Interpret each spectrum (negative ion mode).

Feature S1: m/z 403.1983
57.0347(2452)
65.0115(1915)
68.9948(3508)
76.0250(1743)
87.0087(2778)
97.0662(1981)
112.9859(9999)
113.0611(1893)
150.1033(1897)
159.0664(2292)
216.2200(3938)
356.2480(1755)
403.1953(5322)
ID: Fragments with one fitting formula: 150.1033 C8H12N3-, 113.0611 C6H9O2-, 97.0662 C6H9O-, 87.0087 C3H3O3-, 57.0347 C3H5O-. The spectrum may be mixed. Retention 14.4 min. Energy setting: 28.

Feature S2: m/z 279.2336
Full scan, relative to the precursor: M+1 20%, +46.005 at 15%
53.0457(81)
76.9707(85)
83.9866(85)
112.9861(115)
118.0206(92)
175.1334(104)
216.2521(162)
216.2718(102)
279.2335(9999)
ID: Tentative composition C18H31O2-. Retention 14.4 min. Energy setting: 28.

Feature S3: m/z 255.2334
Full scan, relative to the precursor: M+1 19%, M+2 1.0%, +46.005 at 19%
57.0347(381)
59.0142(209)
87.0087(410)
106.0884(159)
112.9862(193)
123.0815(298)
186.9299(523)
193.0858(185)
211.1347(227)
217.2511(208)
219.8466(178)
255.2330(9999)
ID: Tentative composition C16H31O2-. Retention 14.4 min. Energy setting: 28.

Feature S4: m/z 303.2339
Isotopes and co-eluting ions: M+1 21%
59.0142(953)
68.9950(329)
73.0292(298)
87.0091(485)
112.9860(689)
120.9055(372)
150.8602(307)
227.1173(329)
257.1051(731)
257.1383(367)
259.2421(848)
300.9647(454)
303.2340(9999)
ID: Composition C20H31O2-; not identified further. This scan alone may not settle the call. Retention 14.5 min. Energy setting: 28.

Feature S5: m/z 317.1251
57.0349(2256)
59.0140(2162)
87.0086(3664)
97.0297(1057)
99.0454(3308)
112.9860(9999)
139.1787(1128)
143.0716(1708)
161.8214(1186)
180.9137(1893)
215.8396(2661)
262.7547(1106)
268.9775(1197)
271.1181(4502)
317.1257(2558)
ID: Composition C14H21O8-; not identified further. This scan alone may not settle the call. The spectrum may be mixed. Retention 14.5 min. Energy setting: 28.

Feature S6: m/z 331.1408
57.0347(2069) "C3H5O-"
59.0140(3899) "C2H3O2-"
68.9948(2824)
87.0088(3322) "C3H3O3-"
97.0667(2186) "C6H9O-"
99.0449(2522) "C5H7O2-"
112.9859(9999)
113.0613(2369) "C6H9O2-"
272.0165(1800)
331.1398(4692) "precursor"
ID: Tentative composition C15H23O8-. This scan alone may not settle the call. Estimated probability 0.82. The spectrum may be mixed. Retention 14.5 min. Energy setting: 28.

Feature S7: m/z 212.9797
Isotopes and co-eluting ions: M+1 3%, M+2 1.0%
59.0141(233)
125.0970(245)
139.1130(437)
151.1133(431)
166.9947(280)
168.9897(9999) "C3F7-"
169.0879(707)
169.1234(679)
ID: [M-H]- of C4HF7O2; best candidate, uncertain: PFBA, O=C(O)C(F)(F)C(F)(F)C(F)(F)F. Likely class: Alkyl halides. Estimated probability 0.57. Retention 14.5 min. Energy setting: 28.
Chance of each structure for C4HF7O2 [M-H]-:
PFBA, O=C(O)C(F)(F)C(F)(F)C(F)(F)F (0.57)
something else (0.43)

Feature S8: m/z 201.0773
57.0349(1886) "C3H5O-"
59.0141(3697) "C2H3O2-"
87.0089(9999) "C3H3O3-"
97.0408(1296)
99.0457(1192) "C5H7O2-"
113.0613(2596) "C6H9O2-"
127.0407(1096) "C6H7O3-"
139.0768(2180) "C8H11O2-"
139.1132(9290)
143.0715(1196) "C7H11O3-"
157.0877(1584) "C8H13O3-"
174.0680(1222)
183.1027(2640)
201.0780(6484) "precursor"
ID: Tentative composition C9H13O5-. This scan alone may not settle the call. Estimated probability 0.83. The spectrum may be mixed. Retention 14.5 min. Energy setting: 28.

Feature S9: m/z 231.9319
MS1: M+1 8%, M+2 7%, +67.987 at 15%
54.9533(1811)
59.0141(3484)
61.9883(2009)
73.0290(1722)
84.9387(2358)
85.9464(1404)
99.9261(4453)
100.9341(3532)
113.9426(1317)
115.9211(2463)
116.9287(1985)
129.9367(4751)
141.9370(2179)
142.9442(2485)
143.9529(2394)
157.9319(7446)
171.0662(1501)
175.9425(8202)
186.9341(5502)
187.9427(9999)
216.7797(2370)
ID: Likely inorganic or metal-containing ion. Estimated probability 0.80. Retention 14.5 min. Energy setting: 28.

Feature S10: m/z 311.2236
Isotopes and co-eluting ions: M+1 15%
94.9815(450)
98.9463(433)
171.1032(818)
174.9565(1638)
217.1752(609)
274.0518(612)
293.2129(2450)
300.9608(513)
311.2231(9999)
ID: C18H31O4-; most likely C18H32O4 as [M-H]-. No structure assigned. Retention 14.5 min. Energy setting: 28.

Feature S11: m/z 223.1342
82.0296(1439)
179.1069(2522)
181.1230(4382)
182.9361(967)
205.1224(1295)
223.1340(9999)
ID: Composition C13H19O3-; not identified further. The spectrum may be mixed. Retention 14.5 min. Energy setting: 28.

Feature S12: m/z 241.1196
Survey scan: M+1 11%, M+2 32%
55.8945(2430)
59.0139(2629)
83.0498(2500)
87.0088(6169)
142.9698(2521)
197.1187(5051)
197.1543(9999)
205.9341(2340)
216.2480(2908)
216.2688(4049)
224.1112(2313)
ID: Fragments with one fitting formula: 87.0088 C3H3O3-, 59.0139 C2H3O2-. Retention 14.5 min. Energy setting: 28.

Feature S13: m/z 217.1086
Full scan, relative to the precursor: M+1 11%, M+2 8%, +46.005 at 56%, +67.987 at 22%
57.0347(1474) "C3H5O-"
73.0288(1918) "C3H5O2-"
73.1057(792)
87.0088(1891) "C3H3O3-"
89.0245(981) "C3H5O3-"
97.0660(2632) "C6H9O-"
132.0571(1647)
149.9536(878)
159.0671(1246) "C7H11O4-"
171.1039(784)
190.0984(1180)
210.7898(851)
217.1086(9999) "precursor"
ID: Composition C10H17O5-; not identified further. This scan alone may not settle the call. Estimated probability 0.95. Retention 14.6 min. Energy setting: 28.

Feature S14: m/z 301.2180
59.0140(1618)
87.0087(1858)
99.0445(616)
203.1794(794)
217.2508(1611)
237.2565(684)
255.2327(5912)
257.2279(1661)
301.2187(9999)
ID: Composition C20H29O2-; not identified further. The spectrum may be mixed. Retention 14.6 min. Energy setting: 28.

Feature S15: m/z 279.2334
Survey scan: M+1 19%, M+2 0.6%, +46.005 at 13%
59.0141(58) "C2H3O2-"
83.0246(61)
261.2230(64) "C18H29O-"
279.2334(9999) "precursor"
ID: C18H31O2-; most likely C18H32O2 as [M-H]-. No structure assigned. Estimated probability 0.89. Retention 14.6 min. Energy setting: 28.

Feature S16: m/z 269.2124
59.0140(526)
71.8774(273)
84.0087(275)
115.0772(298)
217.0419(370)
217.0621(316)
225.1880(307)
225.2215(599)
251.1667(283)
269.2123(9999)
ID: Composition C16H29O3-; not identified further. The spectrum may be mixed. Retention 14.6 min. Energy setting: 28.

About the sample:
Species: Mus musculus
MS platform: Thermo Q Exactive HF hybrid Orbitrap
This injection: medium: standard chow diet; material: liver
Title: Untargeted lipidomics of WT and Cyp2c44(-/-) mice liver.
